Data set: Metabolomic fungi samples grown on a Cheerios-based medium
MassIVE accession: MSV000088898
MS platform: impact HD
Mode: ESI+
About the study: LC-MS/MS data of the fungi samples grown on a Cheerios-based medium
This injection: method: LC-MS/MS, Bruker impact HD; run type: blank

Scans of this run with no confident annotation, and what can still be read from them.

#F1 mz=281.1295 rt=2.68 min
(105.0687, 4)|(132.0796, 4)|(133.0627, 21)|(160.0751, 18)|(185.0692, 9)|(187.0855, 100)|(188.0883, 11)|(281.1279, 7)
Candidate ion formulas, none certain: C17H17N2O2+ (score 0.38, explains 79%).

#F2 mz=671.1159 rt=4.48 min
(123.0410, 17)|(123.0790, 11) C8H11O+|(137.0563, 15)|(181.0821, 23)|(209.0775, 14)|(251.1257, 12)|(267.1172, 13)|(295.1556, 11)|(347.0526, 100)|(348.0552, 32)
[2M+Na]+ of C18H12O6, probably Sterigmatocystin, COc1cc2c(c3oc4cccc(O)c4c(=O)c13)C1C=COC1O2. Class: Benzopyrans. Another ion of the same compound would help confirm this. (p = 0.75)

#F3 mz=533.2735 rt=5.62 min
(123.0411, 12)|(127.1096, 12) C8H15O+|(163.0383, 36) C9H7O3+|(181.0490, 16) C9H9O4+|(239.1234, 12)|(255.1191, 15) C13H19O5+|(289.1417, 78) C17H21O4+|(307.1535, 54) C17H23O5+|(515.2678, 13)|(531.3872, 100)
Ion formula probably C29H41O9+. (p = 0.57)

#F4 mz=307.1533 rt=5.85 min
(173.0221, 7)|(175.0383, 43) C10H7O3+|(187.0378, 17)|(189.0537, 10) C11H9O3+|(201.0533, 11)|(261.1477, 8) C16H21O3+|(271.1339, 17)|(289.1434, 100) C17H21O4+|(290.1452, 17)|(307.1547, 8) precursor
Likely formula C17H22O5 ([M+H]+, ion C17H23O5+). (p = 0.72)
